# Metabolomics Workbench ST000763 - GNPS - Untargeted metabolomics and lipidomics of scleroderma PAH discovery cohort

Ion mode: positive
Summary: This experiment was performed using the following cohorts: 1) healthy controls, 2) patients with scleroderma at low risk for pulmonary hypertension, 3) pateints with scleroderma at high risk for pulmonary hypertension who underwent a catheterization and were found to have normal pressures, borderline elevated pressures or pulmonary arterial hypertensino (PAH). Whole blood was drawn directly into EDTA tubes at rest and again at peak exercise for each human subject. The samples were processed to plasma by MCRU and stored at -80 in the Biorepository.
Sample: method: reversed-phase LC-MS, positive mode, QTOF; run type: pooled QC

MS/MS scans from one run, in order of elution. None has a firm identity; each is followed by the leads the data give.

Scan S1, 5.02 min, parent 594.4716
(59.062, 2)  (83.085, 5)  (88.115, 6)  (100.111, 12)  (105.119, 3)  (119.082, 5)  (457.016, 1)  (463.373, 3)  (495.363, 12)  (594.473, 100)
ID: By mass alone: 100.111 C6H14N+, 83.085 C6H11+, 59.062 C2H7N2+.

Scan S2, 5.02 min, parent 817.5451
(163.113, 8)(C11H15O+)  (219.174, 18)(C15H23O+)  (470.226, 9)(C25H32N3O6+)  (526.291, 7)(C29H40N3O6+)  (576.275, 10)(C32H38N3O7+)  (632.332, 22)(C36H46N3O7+ (C12H27N lost))  (688.395, 56)(C40H54N3O7+ (C8H19N lost))  (744.454, 22)(C44H62N3O7+ (C4H11N lost))  (800.519, 13)(C48H70N3O7+ (NH3 lost))  (817.550, 100)(precursor)
ID: Ion formula probably C48H73N4O7+. This scan alone may not settle the call. Estimated probability 0.55.

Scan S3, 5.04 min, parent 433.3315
(57.073, 5)  (71.087, 12)  (85.102, 10)(C6H13+)  (127.148, 7)(C9H19+)  (141.166, 5)  (149.023, 40)(C8H5O3+)  (275.162, 11)  (289.180, 8)(C18H25O3+ (C9H20O lost))  (293.175, 9)(C17H25O4+ (C10H20 lost))  (433.331, 100)(precursor)
ID: The ion is C27H45O4+. This scan alone may not settle the call. Estimated probability 0.96.

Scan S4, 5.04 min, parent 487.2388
(147.021, 12)(C5H8O3P+)  (147.116, 6)  (165.029, 4)  (229.004, 5)  (305.034, 4)  (361.096, 9)(C15H23O6P2+ (C9H18 lost))  (417.158, 100)(C19H31O6P2+ (C5H10 lost))  (487.233, 40)(precursor)
ID: Ion C24H41O6P2+, likely [M+H]+ of C24H40O6P2; structure open. Estimated probability 0.78.
Possible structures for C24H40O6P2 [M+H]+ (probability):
  CC(C)(C)COP1OCC2(CO1)COP(Oc1ccc(C(C)(C)C)cc1C(C)(C)C)OC2 (in silico), p=20%
  other, p=80%

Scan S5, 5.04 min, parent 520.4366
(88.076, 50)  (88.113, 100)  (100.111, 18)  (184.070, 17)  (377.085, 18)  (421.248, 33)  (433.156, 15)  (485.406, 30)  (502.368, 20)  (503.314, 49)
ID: By mass alone: 100.111 C6H14N+, 88.113 C5H14N+, 88.076 C4H10NO+.

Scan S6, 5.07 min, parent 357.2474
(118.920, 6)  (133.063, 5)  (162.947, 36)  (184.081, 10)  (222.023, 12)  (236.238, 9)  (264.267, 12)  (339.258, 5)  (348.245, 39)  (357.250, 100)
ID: No confident match or formula.

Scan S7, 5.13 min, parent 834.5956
(236.238, 16)(C16H30N+)  (264.270, 8)(C18H34N+)  (462.469, 3)  (474.469, 12)(C32H60NO+)  (492.479, 88)(C32H62NO2+)  (510.487, 19)(C32H64NO3+)  (654.534, 5)(C38H72NO7+ (C6H12O6 lost))  (774.516, 3)  (816.585, 100)(C44H82NO12+ (H2O lost))  (834.596, 96)(precursor)
ID: A weak lead: Hex2Cer 32:1;O2, C44H83NO13, [M+H]+. Estimated probability 0.57.

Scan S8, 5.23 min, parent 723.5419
(540.475, 21)  (664.468, 32)(C36H68NNaO6P+ (C3H9N lost))  (721.230, 1)  (723.541, 100)(precursor)
ID: A weak lead: SM 34:2;O2, C39H77N2O6P, [M+Na]+. Estimated probability 0.55.

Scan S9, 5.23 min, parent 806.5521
(184.073, 14)(C5H15NO4P+)  (537.341, 4)  (550.351, 2)(C27H53NO8P+)  (621.436, 5)  (650.441, 5)(C33H65NO9P+ (C9H16O2 lost))  (661.468, 8)  (665.467, 3)  (724.546, 12)(C38H79NO9P+ (C4H2O2 lost))  (748.552, 6)(C40H79NO9P+ (C2H2O2 lost))  (806.557, 100)(precursor)
ID: Ion formula probably C42H81NO11P+. Estimated probability 0.51.

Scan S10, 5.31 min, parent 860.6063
(262.253, 19)(C18H32N+)  (264.265, 3)  (280.261, 3)  (500.483, 11)(C34H62NO+)  (518.492, 81)(C34H64NO2+)  (536.507, 12)(C34H66NO3+)  (680.536, 3)  (802.534, 3)  (842.600, 93)(C46H84NO12+ (H2O lost))  (860.607, 100)(precursor)
ID: A weak lead: Hex2Cer 34:2;O2, C46H85NO13, [M+H]+. Estimated probability 0.82.

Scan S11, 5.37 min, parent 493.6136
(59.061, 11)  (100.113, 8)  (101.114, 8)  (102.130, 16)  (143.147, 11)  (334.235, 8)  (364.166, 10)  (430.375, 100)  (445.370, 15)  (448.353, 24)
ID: By mass alone: 100.113 C6H14N+, 59.061 C2H7N2+.

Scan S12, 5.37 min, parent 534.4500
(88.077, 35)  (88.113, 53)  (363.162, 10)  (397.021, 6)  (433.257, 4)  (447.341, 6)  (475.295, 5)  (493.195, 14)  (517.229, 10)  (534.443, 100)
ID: By mass alone: 88.113 C5H14N+, 88.077 C4H10NO+. Candidate ion formulas, none certain: C33H60NO4+ (score 0.19, explains 33%).

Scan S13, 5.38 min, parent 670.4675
(119.085, 22)(C9H11+)  (385.293, 3)  (413.323, 3)  (519.368, 4)(C31H51O6+ (C9H13NO lost))  (533.380, 4)  (653.442, 100)(C40H61O7+ (NH3 lost))  (670.469, 45)(precursor)
ID: Ion C40H64NO7+, likely [M+NH4]+ of C40H60O7; structure open. Estimated probability 0.79.
Possible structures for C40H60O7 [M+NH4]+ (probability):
  CCCCCCCCCCCCCCCCCC(=O)OCC(O)C1OC(c2ccc(C)cc2)OC2COC(c3ccc(C)cc3)OC21, p=30%
  CCCCCCCCCCCCCCCCCC(=O)OCC(O)C1OC(c2ccc(C)c(C)c2)OC2COC(c3ccccc3)OC21 (in silico), p=3%
  CCCCCCCCCCCCCCCC(=O)OCC(O)C1OC(c2ccc(CC)cc2)OC2COC(c3ccc(CC)cc3)OC21 (in silico), p=3%
  other, p=64%

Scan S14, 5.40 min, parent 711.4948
(528.474, 61)  (652.467, 100)(C41H64O6+•)
ID: Ion formula probably C42H67N2O7+. This ion alone may not settle the call. Estimated probability 0.82.

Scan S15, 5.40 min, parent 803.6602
(184.072, 24)(C9H12O4+•)  (185.077, 1)  (413.264, 4)  (460.186, 1)  (620.463, 4)(C33H67NO7P+ (C12H25N lost))  (704.520, 11)  (743.485, 1)  (744.457, 4)  (772.539, 1)  (803.660, 100)(precursor)
ID: Ion C45H92N2O7P+, likely [M+H]+ of C45H91N2O7P; structure open. This scan alone may not settle the call. Estimated probability 0.73.

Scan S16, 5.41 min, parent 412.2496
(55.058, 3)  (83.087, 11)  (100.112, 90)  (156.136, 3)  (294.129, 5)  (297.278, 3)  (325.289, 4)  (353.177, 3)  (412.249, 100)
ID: By mass alone: 100.112 C6H14N+. Candidate ion formulas, none certain: C22H38NO4S+ (score 0.12, explains 60%).

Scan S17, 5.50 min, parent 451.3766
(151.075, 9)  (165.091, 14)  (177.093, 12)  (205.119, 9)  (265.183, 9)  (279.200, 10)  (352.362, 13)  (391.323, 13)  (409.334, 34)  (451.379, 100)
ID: Unassigned.

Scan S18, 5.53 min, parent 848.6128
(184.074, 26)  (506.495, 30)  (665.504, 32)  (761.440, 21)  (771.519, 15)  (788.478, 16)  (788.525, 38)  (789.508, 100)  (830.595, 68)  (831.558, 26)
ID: Ion formula probably C45H86NO13+.

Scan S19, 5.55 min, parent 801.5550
(203.143, 8)(C14H19O+)  (219.174, 100)(C15H23O+)  (728.463, 8)(C44H62N3O6+ (C4H11N lost))  (784.524, 37)(C48H70N3O6+ (NH3 lost))  (801.549, 61)(precursor)
ID: [M+NH4]+ of C48H69N3O6; best candidate, uncertain: Irganox 3114, CC(C)(C)c1cc(Cn2c(=O)n(Cc3cc(C(C)(C)C)c(O)c(C(C)(C)C)c3)c(=O)n(Cc3cc(C(C)(C)C)c(O)c(C(C)(C)C)c3)c2=O)cc(C(C)(C)C)c1O. Likely class: Benzene and substituted derivatives. Estimated probability 0.66.
Possible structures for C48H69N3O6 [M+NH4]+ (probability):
  Irganox 3114, CC(C)(C)c1cc(Cn2c(=O)n(Cc3cc(C(C)(C)C)c(O)c(C(C)(C)C)c3)c(=O)n(Cc3cc(C(C)(C)C)c(O)c(C(C)(C)C)c3)c2=O)cc(C(C)(C)C)c1O, p=66%
  other, p=34%

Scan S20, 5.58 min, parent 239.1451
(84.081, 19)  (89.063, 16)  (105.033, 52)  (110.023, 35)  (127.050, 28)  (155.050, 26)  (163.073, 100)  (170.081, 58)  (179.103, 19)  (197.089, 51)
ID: No annotation.

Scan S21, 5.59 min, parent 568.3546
(327.077, 8)(C18H16O4P+)  (383.140, 17)(C22H24O4P+ (C12H27N lost))  (439.202, 54)(C26H32O4P+ (C8H19N lost))  (495.265, 43)(C30H40O4P+ (C4H11N lost))  (551.327, 100)(C34H48O4P+ (NH3 lost))  (568.354, 13)(precursor)
ID: Ion C34H51NO4P+, likely [M+NH4]+ of C34H47O4P; structure open. Estimated probability 0.90.
Possible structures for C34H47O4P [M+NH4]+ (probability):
  bis(2,4-ditert-butylphenyl) phenyl phosphate, CC(C)(C)c1ccc(OP(=O)(Oc2ccccc2)Oc2ccc(C(C)(C)C)cc2C(C)(C)C)c(C(C)(C)C)c1, p=22%
  CC(C)(C)c1ccc(OP(=O)(Oc2ccc(C(C)(C)C)cc2)Oc2ccc(C(C)(C)C)cc2C(C)(C)C)cc1 (in silico), p=12%
  other, p=66%

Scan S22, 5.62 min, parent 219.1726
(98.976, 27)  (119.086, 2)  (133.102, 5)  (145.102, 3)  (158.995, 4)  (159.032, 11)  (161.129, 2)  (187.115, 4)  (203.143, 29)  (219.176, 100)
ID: The ion is C15H23O+.

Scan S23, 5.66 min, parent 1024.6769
(264.270, 11)(C18H34N+)  (502.499, 7)(C34H64NO+)  (520.511, 63)  (538.524, 14)  (682.568, 6)  (844.612, 16)(C46H86NO12+ (C6H12O6 lost))  (862.606, 2)  (862.633, 7)  (1006.670, 67)(C52H96NO17+ (H2O lost))  (1024.679, 100)(precursor)
ID: Tentatively iGb3Cer d18:1/16:0, CCCCCCCCCCCCCC=CC(O)C(COC1OC(CO)C(OC2OC(CO)C(O)C(OC3OC(CO)C(O)C(O)C3O)C2O)C(O)C1O)NC(=O)CCCCCCCCCCCCCCC or a related isomer (C52H97NO18, [M+H]+). Likely class: Sphingolipids. Estimated probability 0.53.
Possible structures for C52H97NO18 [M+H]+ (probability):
  CCCCCCCCCCCCCC=CC(O)C(COC1OC(CO)C(OC2OC(CO)C(OC3OC(CO)C(O)C(O)C3O)C(O)C2O)C(O)C1O)NC(=O)CCCCCCCCCCCCCCC, p=27%
  iGb3Cer d18:1/16:0, CCCCCCCCCCCCCC=CC(O)C(COC1OC(CO)C(OC2OC(CO)C(O)C(OC3OC(CO)C(O)C(O)C3O)C2O)C(O)C1O)NC(=O)CCCCCCCCCCCCCCC, p=7%
  CCCCCCCCCCCCCC=CC(O)C(COC1OC(COC2OC(COC3OC(CO)C(O)C(O)C3O)C(O)C(O)C2O)C(O)C(O)C1O)NC(=O)CCCCCCCCCCCCCCC, p=4%
  other, p=62%

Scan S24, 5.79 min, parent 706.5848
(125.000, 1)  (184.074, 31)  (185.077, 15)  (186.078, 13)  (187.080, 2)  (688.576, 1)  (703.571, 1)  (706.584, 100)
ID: Candidate ion formulas, none certain: C38H81N3O6P+ (score 0.49, explains 87%).

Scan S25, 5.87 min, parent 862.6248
(264.269, 27)(C18H34N+)  (282.280, 3)  (502.499, 13)(C34H64NO+)  (520.509, 91)(C34H66NO2+)  (538.519, 15)(C34H68NO3+)  (682.560, 5)(C40H76NO7+ (C6H12O6 lost))  (802.547, 4)  (804.550, 4)  (844.613, 100)(C46H86NO12+ (H2O lost))  (862.626, 98)(precursor)
ID: A weak lead: Hex2Cer 34:1;O2, C46H87NO13, [M+H]+. Estimated probability 0.67.

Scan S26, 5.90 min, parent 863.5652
(264.267, 6)  (520.508, 11)  (521.511, 17)(C38H65+)  (603.536, 100)(C39H71O4+)  (746.481, 5)  (776.586, 7)  (778.542, 13)  (780.553, 28)  (805.549, 22)  (845.628, 24)
ID: Ion C45H84O13P+, likely [M+H]+ of C45H83O13P; structure open. This scan alone may not settle the call. Estimated probability 0.71.

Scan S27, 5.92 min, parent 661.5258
(264.268, 11)(C18H34N+)  (280.263, 5)(C18H34NO+)  (502.499, 42)(C34H64NO+ (C2H10NO5P lost))  (520.508, 100)(C34H66NO2+ (C2H8NO4P lost))  (600.478, 4)  (643.517, 14)(C36H72N2O5P+ (H2O lost))  (661.527, 78)(precursor)
ID: Probably PE-Cer 34:1;O2, C36H73N2O6P, as [M+H]+. Estimated probability 0.73.

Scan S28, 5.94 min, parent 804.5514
(146.982, 1)(C2H5NaO4P+)  (184.073, 1)  (599.503, 3)  (621.487, 13)  (745.479, 16)(C41H71NaO8P+ (C3H9N lost))  (746.562, 1)  (804.552, 100)(precursor)
ID: Ion C44H80NNaO8P+, likely [M+Na]+ of C44H80NO8P; structure open. Likely class: Glycerophospholipids. Estimated probability 0.74.

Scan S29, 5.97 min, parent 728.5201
(146.982, 2)(C2H5NaO4P+)  (184.074, 1)  (523.469, 6)(C31H64NaO4+)  (545.453, 10)  (669.446, 16)(C35H67NaO8P+ (C3H9N lost))  (728.520, 100)(precursor)
ID: Ion C38H76NNaO8P+, likely [M+Na]+ of C38H76NO8P; structure open. Likely class: Glycerophospholipids. Estimated probability 0.75.

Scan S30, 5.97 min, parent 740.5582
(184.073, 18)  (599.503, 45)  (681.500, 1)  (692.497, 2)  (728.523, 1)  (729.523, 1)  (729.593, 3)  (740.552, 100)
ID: Candidate ion formulas, none certain: C42H79NO7P+ (score 0.60, explains 73%). Top candidate: [M+H]+ of C42H78NO7P. Assuming C42H79NO7P+: peaks explained: 599.503 C39H67O4+, 184.073 C5H15NO4P+.

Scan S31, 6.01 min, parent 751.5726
(568.508, 16)  (692.500, 25)(C38H72NNaO6P+ (C3H9N lost))  (751.573, 100)(precursor)
ID: [M+Na]+ of SM 36:2;O2, C41H81N2O6P. Estimated probability 0.96.

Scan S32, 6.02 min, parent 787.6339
(184.073, 33)(C5H15NO4P+)  (185.074, 2)  (727.564, 4)(C42H80O7P+ (C2H8N2 lost))  (729.591, 100)(C41H82N2O6P+ (C3H6O lost))
ID: Probably SM 39:2;O3, C44H87N2O7P, as [M+H]+. Estimated probability 0.73.

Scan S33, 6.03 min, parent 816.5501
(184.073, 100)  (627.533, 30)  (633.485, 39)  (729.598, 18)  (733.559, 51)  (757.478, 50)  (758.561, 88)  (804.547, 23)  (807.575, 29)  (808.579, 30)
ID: Ion formula probably C45H80NNaO8P+.

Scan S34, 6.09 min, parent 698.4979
(119.086, 21)(C9H11+)  (413.328, 3)  (547.401, 3)  (561.388, 3)  (681.474, 100)(C42H65O7+ (NH3 lost))  (698.501, 43)(precursor)
ID: Ion formula probably C42H68NO7+. Estimated probability 0.58.
Possible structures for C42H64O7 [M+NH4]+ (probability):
  CCCCCCCCCCCCCCCCCC(=O)OCC(O)C1OC(c2ccc(C)c(C)c2)OC2COC(c3ccc(C)c(C)c3)OC21, p=14%
  other, p=86%
